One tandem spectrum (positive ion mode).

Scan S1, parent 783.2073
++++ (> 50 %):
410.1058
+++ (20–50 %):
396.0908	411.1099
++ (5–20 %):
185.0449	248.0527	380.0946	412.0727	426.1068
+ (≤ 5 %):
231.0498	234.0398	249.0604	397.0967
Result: Best ion formula, uncertain: C31H40N2NaO20+. Another ion of the same compound would help confirm this. It comes off at 1.3 min.
Peak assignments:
185.0449 = C8H9O5+
248.0527 = C10H11NNaO5+
396.0908 = C15H19NNaO10+
410.1058 = C16H21NNaO10+

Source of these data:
Sample origin: Zea mays
Mass spectrometer: Q-Exactive
Health: healthy
Method: Q-Exactive LC-MS/MS
Dataset: 3D-Maize I
Repository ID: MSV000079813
